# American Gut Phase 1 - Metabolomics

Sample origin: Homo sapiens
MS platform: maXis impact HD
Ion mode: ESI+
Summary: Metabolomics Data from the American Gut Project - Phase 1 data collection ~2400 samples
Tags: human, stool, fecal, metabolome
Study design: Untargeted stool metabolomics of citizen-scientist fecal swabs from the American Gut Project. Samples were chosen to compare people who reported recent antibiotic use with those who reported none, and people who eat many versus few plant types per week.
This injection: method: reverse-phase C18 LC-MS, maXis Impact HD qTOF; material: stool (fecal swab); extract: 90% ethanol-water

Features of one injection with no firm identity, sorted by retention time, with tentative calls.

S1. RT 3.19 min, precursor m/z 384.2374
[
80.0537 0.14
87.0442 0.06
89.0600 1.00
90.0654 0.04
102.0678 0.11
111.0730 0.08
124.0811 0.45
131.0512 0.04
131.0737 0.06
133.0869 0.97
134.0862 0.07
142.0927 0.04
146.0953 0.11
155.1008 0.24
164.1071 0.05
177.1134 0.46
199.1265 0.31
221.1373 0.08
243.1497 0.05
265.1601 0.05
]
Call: Best ion formula, uncertain: C20H34NO6+. A better scan would help confirm this.

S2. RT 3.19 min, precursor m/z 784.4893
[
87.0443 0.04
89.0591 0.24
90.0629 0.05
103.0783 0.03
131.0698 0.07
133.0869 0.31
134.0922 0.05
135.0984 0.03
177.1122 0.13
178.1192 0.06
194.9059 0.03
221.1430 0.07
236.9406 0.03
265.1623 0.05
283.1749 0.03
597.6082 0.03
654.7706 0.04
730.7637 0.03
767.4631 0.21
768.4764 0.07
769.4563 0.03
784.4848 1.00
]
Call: Best ion formula, uncertain: C34H74NO18+. A better scan would help confirm this. (p = 0.74).
Peak formulas, by exact mass: 784.4848: C34H74NO18+ precursor; 767.4631: C34H71O18+ (loss of NH3); 283.1749: C12H27O7+; 177.1122: C8H17O4+; 131.0698: C6H11O3+; 89.0591: C4H9O2+; 87.0443: C4H7O2+

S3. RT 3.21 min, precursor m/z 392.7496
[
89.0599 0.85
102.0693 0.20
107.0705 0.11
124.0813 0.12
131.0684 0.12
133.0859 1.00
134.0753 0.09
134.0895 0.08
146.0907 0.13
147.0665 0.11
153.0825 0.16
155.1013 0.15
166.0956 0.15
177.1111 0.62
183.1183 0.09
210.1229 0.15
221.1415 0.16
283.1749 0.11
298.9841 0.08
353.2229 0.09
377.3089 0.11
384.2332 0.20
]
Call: Low-mass fragments fit 133.0859 C6H13O3+, 107.0705 C4H11O3+, 89.0599 C4H9O2+. Possible markers: 133.0859 (polyethylene glycol unit), 89.0599 (polyethylene glycol unit). No formula scored well. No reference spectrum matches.

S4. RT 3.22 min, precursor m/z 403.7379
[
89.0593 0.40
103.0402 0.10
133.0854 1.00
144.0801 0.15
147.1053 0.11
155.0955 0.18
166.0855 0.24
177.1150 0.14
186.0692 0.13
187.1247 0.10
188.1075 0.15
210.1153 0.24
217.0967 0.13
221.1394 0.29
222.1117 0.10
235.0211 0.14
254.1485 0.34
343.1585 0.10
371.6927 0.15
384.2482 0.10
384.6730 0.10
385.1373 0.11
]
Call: Low-mass fragments fit 144.0801 C10H10N+, 89.0593 C4H9O2+. Possible markers: 89.0593 (polyethylene glycol unit). No formula scored well. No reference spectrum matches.

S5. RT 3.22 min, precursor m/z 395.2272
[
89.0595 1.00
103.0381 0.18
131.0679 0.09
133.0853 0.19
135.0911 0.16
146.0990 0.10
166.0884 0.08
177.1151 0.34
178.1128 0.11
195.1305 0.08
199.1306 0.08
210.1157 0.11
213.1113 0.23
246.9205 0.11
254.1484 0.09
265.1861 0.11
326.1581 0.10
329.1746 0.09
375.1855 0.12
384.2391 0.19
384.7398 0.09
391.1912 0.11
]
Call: Low-mass fragments fit 135.0911 C8H11N2+, 103.0381 C4H7O3+, 89.0595 C4H9O2+. Possible markers: 89.0595 (polyethylene glycol unit). No formula scored well. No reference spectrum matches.

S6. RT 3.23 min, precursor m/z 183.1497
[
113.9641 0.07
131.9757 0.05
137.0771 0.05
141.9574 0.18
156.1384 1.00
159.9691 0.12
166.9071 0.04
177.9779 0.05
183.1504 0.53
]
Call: Precursor loses HCN to 156.1384. Low-mass fragments fit 156.1384 C9H18NO+. No formula scored well. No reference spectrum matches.

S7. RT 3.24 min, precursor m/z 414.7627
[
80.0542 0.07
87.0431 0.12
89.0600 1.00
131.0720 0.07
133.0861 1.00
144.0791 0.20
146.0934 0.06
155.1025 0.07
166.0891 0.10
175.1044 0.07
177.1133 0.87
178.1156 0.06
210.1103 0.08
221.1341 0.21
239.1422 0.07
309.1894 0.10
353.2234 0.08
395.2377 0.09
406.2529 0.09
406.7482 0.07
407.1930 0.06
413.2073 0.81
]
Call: Low-mass fragments fit 133.0861 C6H13O3+, 89.0600 C4H9O2+, 87.0431 C4H7O2+. Possible markers: 133.0861 (polyethylene glycol unit), 89.0600 (polyethylene glycol unit). No formula scored well. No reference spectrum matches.

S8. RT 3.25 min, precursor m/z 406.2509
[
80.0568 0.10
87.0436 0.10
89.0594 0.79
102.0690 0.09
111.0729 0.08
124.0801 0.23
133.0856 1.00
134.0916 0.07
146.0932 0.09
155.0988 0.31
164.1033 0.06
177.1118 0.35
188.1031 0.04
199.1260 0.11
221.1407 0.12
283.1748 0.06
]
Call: Low-mass fragments fit 89.0594 C4H9O2+, 87.0436 C4H7O2+. Possible markers: 89.0594 (polyethylene glycol unit). No formula scored well. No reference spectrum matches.

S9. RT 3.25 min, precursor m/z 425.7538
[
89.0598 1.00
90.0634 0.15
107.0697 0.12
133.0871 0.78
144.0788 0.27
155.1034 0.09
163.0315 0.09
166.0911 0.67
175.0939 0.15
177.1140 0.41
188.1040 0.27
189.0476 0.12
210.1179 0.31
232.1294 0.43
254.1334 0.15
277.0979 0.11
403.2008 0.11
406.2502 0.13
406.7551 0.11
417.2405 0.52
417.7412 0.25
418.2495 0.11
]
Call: Low-mass fragments fit 107.0697 C4H11O3+, 89.0598 C4H9O2+. Possible markers: 89.0598 (polyethylene glycol unit). No formula scored well. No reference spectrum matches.

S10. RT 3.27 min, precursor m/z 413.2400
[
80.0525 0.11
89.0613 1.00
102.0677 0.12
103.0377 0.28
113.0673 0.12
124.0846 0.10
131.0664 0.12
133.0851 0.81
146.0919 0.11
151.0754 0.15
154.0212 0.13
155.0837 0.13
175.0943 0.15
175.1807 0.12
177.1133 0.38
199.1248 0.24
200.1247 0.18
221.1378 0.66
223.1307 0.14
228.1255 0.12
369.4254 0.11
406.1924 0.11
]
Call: Best ion formula, uncertain: C18H37O10+. A better scan would help confirm this.

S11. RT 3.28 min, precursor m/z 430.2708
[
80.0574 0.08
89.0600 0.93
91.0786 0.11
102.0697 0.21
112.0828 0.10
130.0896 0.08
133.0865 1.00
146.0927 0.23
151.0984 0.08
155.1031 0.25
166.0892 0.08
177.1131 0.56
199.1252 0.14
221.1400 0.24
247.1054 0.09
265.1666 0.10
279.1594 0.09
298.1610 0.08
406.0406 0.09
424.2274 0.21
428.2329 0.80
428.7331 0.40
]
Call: Low-mass fragments fit 133.0865 C6H13O3+, 89.0600 C4H9O2+. Possible markers: 133.0865 (polyethylene glycol unit), 89.0600 (polyethylene glycol unit). No formula scored well. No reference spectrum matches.

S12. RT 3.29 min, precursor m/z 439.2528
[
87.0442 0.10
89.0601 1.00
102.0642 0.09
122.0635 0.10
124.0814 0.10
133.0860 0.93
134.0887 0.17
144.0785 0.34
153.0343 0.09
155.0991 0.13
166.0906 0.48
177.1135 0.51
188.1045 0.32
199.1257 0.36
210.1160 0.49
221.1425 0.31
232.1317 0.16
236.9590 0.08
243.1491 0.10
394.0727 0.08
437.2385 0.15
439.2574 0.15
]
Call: Low-mass fragments fit 133.0860 C6H13O3+, 89.0601 C4H9O2+, 87.0442 C4H7O2+. Possible markers: 133.0860 (polyethylene glycol unit), 89.0601 (polyethylene glycol unit). No formula scored well. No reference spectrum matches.

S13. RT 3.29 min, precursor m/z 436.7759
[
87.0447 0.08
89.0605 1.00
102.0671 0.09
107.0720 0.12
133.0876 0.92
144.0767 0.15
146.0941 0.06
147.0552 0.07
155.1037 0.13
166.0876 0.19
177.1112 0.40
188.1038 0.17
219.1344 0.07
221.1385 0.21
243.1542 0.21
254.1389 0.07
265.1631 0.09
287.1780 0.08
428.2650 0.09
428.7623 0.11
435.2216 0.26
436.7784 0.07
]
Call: Low-mass fragments fit 89.0605 C4H9O2+, 87.0447 C4H7O2+. Possible markers: 89.0605 (polyethylene glycol unit). No formula scored well. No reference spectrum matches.

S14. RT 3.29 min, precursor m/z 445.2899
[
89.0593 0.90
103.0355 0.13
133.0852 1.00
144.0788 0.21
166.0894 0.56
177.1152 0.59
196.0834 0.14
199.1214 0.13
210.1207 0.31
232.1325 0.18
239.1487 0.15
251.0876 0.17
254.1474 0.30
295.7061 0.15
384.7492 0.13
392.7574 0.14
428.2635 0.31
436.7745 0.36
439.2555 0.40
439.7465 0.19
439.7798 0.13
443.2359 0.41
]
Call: Precursor loses NH3 to 428.2635. Low-mass fragments fit 89.0593 C4H9O2+. Possible markers: 89.0593 (polyethylene glycol unit). Formula candidates: C22H41N2O7+ 0.29. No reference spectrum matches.

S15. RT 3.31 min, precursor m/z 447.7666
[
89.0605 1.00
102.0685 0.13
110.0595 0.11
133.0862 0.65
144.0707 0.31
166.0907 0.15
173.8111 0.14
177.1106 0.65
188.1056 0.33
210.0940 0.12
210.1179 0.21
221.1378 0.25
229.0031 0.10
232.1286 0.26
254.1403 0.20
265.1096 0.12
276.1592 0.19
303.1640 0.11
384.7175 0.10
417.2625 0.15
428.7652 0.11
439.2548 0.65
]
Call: Low-mass fragments fit 133.0862 C6H13O3+, 89.0605 C4H9O2+. Possible markers: 133.0862 (polyethylene glycol unit), 89.0605 (polyethylene glycol unit). No formula scored well. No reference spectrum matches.

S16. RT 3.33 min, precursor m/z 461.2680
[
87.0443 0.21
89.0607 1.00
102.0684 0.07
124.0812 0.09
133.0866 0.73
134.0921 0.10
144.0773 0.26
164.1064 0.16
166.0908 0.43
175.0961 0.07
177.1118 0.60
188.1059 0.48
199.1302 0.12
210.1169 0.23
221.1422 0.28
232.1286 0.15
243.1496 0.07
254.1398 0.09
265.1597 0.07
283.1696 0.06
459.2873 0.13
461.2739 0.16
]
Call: Low-mass fragments fit 133.0866 C6H13O3+, 87.0443 C4H7O2+. Possible markers: 133.0866 (polyethylene glycol unit). No formula scored well. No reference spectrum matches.

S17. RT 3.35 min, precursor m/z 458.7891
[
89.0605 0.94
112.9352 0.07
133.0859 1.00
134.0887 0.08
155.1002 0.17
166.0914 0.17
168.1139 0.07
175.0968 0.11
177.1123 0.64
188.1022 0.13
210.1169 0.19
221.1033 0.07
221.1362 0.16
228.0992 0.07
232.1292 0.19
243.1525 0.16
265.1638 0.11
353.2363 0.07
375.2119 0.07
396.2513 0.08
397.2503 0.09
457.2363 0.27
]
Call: Low-mass fragments fit 133.0859 C6H13O3+, 89.0605 C4H9O2+. Possible markers: 133.0859 (polyethylene glycol unit), 89.0605 (polyethylene glycol unit). No formula scored well. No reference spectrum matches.

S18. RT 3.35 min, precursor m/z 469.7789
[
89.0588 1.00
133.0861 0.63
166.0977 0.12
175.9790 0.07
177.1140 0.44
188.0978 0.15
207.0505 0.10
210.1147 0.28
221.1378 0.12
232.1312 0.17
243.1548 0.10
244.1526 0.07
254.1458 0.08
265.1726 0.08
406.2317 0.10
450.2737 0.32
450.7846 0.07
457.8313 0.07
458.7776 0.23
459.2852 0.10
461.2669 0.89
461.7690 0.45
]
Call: Low-mass fragments fit 133.0861 C6H13O3+, 89.0588 C4H9O2+. Possible markers: 133.0861 (polyethylene glycol unit), 89.0588 (polyethylene glycol unit). No formula scored well. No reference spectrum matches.

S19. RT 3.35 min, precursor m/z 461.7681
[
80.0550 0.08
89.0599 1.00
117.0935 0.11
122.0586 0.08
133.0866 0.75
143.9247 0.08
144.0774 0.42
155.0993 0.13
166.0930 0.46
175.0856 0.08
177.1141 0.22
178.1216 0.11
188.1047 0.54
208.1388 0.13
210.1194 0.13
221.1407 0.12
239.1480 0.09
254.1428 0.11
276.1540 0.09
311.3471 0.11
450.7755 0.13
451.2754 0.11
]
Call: Low-mass fragments fit 133.0866 C6H13O3+, 89.0599 C4H9O2+. Possible markers: 133.0866 (polyethylene glycol unit), 89.0599 (polyethylene glycol unit). No formula scored well. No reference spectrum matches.

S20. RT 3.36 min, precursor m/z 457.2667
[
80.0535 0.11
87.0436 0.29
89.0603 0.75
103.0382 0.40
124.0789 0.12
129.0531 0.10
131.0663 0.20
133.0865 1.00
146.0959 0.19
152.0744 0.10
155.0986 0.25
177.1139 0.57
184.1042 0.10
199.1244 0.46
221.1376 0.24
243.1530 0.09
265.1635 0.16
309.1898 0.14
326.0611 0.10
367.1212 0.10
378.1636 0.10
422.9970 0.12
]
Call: Best ion formula, uncertain: C20H41O11+. A better scan would help confirm this. (p = 0.87).
Peak formulas, by exact mass: 309.1898: C14H29O7+ (loss of C6H12O4); 265.1635: C12H25O6+ (loss of C8H16O5); 221.1376: C10H21O5+; 133.0865: C6H13O3+; 103.0382: C4H7O3+; 89.0603: C4H9O2+; 87.0436: C4H7O2+

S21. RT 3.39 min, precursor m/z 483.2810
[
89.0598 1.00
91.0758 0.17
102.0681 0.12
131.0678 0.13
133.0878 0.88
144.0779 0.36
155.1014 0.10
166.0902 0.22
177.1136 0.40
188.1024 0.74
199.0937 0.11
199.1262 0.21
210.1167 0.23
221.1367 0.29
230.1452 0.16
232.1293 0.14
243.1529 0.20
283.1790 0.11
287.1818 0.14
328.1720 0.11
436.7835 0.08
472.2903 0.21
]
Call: Low-mass fragments fit 91.0758 C4H11O2+, 89.0598 C4H9O2+. Possible markers: 89.0598 (polyethylene glycol unit). No formula scored well. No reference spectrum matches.

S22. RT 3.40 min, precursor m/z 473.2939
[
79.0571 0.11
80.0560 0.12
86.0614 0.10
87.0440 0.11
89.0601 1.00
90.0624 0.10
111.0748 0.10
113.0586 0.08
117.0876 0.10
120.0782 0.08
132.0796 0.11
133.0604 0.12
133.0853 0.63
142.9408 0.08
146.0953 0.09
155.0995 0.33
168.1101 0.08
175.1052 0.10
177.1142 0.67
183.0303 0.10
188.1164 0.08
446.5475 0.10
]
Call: Best ion formula, uncertain: C21H45O11+. A better scan would help confirm this.
